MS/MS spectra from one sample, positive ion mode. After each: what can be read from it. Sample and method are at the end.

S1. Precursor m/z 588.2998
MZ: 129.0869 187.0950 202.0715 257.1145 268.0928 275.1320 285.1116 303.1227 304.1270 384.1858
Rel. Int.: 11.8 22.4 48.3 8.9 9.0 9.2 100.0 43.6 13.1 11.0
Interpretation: Tentative composition C24H42N7O10+. A better scan would help confirm this. RT 114 s.
Peak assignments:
285.1116 = C17H17O4+

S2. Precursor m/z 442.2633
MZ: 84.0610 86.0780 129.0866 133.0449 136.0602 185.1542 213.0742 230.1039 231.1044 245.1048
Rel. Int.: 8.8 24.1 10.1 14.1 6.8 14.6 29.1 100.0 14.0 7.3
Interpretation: Tentative composition C20H36N5O6+. A better scan would help confirm this. RT 115 s.
Peak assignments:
136.0602 = C4H10NO4+
185.1542 = C11H21O2+
213.0742 = C8H11N3O4+•
230.1039 = C11H12N5O+

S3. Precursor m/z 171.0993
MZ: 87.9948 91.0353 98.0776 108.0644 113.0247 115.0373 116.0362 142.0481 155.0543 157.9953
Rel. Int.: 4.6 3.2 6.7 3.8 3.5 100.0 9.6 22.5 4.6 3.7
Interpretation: Likely formula C7H16O3 ([M+Na]+, ion C7H16NaO3+). RT 115 s.
Peak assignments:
115.0373 = C3H8NaO3+
Chance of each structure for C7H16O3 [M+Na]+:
3-[(2-methylpropan-2-yl)oxy]propane-1,2-diol, CC(C)(C)OCC(O)CO, p=29%
2-[(2-methylpropan-2-yl)oxy]propane-1,3-diol, CC(C)(C)OC(CO)CO, p=6%
other, p=65%

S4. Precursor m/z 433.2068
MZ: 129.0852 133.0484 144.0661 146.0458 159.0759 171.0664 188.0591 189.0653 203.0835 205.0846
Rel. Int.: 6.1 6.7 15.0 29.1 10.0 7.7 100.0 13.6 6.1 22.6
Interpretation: Likely formula C21H28N4O6 ([M+H]+, ion C21H29N4O6+). A better scan would help confirm this. RT 122 s.
Peak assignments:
144.0661 = C6H10NO3+
159.0759 = C6H11N2O3+
171.0664 = C9H7N4+
188.0591 = C10H8N2O2+•
205.0846 = C10H11N3O2+•
Chance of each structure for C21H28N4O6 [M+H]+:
CCC(C)C(NC(=O)C(N)CC(=O)O)C(=O)NC(Cc1c[nH]c2ccccc12)C(=O)O, p=4%
CC(C)C(N)C(=O)NC(CCC(=O)O)C(=O)NC(Cc1c[nH]c2ccccc12)C(=O)O, p=4%
CC(C)(C)OC(=O)NC(CCC(N)=O)C(=O)NC(Cc1c[nH]c2ccccc12)C(=O)O, p=3%
other, p=89%

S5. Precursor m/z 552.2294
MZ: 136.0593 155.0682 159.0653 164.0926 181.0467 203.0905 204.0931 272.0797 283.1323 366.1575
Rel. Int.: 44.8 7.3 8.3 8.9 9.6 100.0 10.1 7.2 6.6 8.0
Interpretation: Likely formula C24H33N5O10 ([M+H]+, ion C24H34N5O10+). Class: Polypeptides. A better scan would help confirm this. RT 124 s.
Peak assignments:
159.0653 = C7H11O4+
203.0905 = C9H15O5+
283.1323 = C18H19O3+
Chance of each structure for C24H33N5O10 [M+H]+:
CC(NC(=O)C(N)CC(=O)O)C(=O)NC(Cc1ccc(O)cc1)C(=O)N1CCCC1C(=O)NC(CO)C(=O)O, p=49%
other, p=51%

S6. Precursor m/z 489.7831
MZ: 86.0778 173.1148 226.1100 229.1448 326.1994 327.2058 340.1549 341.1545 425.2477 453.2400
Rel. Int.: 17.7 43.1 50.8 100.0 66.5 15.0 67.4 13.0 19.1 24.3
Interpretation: No confident match or formula. RT 169 s.

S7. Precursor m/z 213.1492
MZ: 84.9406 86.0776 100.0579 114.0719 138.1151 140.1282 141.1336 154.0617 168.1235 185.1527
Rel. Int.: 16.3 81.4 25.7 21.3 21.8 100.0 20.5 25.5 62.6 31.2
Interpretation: No confident match or formula. RT 176 s.

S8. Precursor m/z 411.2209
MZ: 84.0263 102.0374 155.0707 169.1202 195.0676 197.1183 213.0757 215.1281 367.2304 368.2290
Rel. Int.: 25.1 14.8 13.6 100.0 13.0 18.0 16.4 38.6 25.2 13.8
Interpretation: Likely formula C23H27FN4O2 ([M+H]+, ion C23H28FN4O2+). A better scan would help confirm this. RT 177 s.
Peak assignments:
215.1281 = C12H15N4+
367.2304 = C22H28FN4+
Chance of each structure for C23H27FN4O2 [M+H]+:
Famitinib, CCN(CC)CCN1CCc2[nH]c(C=C3C(=O)Nc4ccc(F)cc43)c(C)c2C1=O, p=37%
other, p=63%

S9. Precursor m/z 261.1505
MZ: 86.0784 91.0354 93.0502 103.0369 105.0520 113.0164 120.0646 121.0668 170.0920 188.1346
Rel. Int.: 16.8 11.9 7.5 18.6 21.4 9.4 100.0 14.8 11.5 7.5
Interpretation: Fragments with one fitting formula: 120.0646 C4H10NO3+. RT 196 s.

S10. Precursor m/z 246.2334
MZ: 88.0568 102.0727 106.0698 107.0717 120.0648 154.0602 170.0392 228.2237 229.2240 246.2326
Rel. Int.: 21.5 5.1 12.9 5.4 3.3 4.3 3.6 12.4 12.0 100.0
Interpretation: Losses from the precursor: H2O to 228.2237. RT 213 s.

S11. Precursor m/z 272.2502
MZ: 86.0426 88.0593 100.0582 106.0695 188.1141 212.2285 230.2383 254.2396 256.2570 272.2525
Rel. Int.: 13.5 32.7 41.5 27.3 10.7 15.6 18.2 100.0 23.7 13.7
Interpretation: Losses from the precursor: H2O to 254.2396, C2H2O to 230.2383, C2H4O2 to 212.2285. RT 259 s.

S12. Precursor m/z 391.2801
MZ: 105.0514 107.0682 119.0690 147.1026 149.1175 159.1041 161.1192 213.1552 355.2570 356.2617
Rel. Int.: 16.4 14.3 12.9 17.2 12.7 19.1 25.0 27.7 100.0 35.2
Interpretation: Fragments with one fitting formula: 149.1175 C7H17O3+. RT 277 s.

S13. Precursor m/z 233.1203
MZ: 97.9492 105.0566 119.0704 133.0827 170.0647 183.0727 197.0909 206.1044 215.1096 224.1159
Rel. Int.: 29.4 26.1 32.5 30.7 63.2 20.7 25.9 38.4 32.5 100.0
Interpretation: Losses from the precursor: H2O to 215.1096. Fragments with one fitting formula: 119.0704 C5H11O3+. RT 281 s.

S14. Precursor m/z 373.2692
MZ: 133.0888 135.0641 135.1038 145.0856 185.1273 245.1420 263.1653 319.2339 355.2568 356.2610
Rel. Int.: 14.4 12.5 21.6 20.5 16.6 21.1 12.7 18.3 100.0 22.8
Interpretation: Tentative composition C19H37N2O5+. RT 326 s.

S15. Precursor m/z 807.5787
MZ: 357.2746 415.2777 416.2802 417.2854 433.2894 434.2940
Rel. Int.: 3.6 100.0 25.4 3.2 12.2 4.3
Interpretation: Tentative composition C48H80NaO8+. A better scan would help confirm this. Much of the strong signal is not assigned to this ion. RT 342 s.

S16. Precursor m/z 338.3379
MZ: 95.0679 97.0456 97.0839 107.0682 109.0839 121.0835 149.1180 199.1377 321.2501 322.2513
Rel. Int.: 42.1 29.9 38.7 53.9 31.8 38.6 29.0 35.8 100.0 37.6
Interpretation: No confident match or formula. RT 349 s.

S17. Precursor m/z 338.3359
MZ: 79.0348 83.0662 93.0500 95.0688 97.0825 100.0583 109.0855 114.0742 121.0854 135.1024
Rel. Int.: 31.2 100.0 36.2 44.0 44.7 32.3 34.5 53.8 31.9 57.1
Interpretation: Fragments with one fitting formula: 135.1024 C6H15O3+, 121.0854 C5H13O3+. RT 359 s.

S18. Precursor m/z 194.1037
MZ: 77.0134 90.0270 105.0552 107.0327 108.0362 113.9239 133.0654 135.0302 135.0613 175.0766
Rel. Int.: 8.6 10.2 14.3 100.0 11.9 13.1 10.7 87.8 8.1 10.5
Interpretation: Losses from the precursor: C3H9N to 135.0302. Fragments with one fitting formula: 105.0552 C4H9O3+. RT 360 s.

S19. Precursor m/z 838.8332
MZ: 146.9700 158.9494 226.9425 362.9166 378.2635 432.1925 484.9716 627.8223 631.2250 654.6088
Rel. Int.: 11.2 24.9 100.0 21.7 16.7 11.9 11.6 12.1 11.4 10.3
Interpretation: Reads as salt cluster ion (C9H8O17F12P2Na7+). A better scan would help confirm this. RT 385 s.

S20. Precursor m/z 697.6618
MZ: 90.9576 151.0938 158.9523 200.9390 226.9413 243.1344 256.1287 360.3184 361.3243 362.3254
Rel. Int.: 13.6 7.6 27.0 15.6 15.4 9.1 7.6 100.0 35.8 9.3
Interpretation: Tentative composition C44H86N2NaO2+. A better scan would help confirm this. Much of the strong signal is not assigned to this ion. RT 387 s.

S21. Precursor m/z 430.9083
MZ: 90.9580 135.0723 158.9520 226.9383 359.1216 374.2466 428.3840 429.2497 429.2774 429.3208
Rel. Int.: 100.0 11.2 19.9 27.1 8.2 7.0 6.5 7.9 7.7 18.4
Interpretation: Likely inorganic or metal-containing ion. RT 391 s.

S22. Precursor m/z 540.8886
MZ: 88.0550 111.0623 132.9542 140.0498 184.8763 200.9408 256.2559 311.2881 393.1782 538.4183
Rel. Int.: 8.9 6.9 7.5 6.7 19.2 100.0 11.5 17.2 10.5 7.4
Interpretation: Likely inorganic or metal-containing ion. A better scan would help confirm this. RT 399 s.

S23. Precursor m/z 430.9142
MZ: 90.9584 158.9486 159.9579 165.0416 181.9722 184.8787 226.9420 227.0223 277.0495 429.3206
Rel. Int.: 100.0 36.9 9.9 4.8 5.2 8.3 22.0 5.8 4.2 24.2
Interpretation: Likely inorganic or metal-containing ion. RT 403 s.

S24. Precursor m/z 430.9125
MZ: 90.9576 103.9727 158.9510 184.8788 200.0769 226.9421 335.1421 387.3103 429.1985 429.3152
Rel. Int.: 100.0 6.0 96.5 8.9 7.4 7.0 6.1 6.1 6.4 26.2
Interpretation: Likely inorganic or metal-containing ion. RT 405 s.

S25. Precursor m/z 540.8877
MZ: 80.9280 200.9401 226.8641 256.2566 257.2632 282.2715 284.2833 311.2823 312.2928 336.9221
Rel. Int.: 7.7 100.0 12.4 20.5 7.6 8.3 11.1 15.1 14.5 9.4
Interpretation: Likely inorganic or metal-containing ion. A better scan would help confirm this. RT 405 s.

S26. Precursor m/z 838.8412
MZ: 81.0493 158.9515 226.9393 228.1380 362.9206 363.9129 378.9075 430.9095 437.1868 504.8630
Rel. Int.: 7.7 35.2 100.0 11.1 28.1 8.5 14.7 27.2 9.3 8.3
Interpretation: Reads as salt cluster ion (C12H8O20F6Na11+). A better scan would help confirm this. RT 406 s.

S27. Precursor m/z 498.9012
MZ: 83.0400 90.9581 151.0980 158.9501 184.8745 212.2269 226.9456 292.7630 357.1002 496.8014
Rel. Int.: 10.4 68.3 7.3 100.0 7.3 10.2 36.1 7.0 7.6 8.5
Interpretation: Likely inorganic or metal-containing ion. RT 407 s.

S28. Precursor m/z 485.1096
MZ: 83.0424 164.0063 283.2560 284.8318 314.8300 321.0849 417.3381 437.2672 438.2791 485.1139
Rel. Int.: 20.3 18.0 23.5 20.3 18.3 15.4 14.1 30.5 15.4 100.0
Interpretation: Tentative composition C23H21F3N2NaO3S+. This ion alone may not settle the call. Much of the strong signal is not assigned to this ion. RT 408 s.

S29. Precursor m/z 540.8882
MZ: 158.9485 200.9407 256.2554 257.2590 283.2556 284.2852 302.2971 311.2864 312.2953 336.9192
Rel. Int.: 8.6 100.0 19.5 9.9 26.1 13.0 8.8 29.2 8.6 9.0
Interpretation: Likely inorganic or metal-containing ion. A better scan would help confirm this. RT 408 s.

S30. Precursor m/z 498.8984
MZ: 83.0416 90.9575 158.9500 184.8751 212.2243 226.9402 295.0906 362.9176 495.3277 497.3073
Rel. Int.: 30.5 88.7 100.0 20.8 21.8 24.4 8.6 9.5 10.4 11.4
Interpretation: Likely inorganic or metal-containing ion. RT 409 s.

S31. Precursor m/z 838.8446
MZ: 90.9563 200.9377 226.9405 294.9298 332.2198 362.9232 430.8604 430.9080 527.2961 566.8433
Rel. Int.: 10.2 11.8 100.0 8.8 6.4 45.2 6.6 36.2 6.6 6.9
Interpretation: Reads as salt cluster ion (C12H12O24Na13+). A better scan would help confirm this. RT 410 s.

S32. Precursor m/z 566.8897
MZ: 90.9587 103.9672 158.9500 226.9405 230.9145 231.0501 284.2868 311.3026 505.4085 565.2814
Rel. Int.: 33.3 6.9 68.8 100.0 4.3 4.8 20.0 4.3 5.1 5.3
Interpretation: Likely inorganic or metal-containing ion. RT 411 s.

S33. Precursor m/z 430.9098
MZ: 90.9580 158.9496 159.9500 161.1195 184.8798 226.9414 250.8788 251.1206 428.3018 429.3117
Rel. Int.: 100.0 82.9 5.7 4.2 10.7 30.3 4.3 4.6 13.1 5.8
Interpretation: Likely inorganic or metal-containing ion. RT 412 s.

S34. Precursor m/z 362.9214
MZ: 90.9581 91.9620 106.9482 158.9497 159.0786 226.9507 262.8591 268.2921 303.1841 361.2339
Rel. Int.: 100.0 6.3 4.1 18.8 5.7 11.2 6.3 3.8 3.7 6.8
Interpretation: Likely inorganic or metal-containing ion. RT 412 s.

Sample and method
MS platform: maXis
Run details: run type: medium control; time: 72 h anaerobic incubation; extract: methanol; method: polar C18 reverse phase, positive ESI, maXis Q-ToF; strain: Lachnospiraceae sp. CC70A; medium: reinforced clostridial medium with bile salts
Dataset: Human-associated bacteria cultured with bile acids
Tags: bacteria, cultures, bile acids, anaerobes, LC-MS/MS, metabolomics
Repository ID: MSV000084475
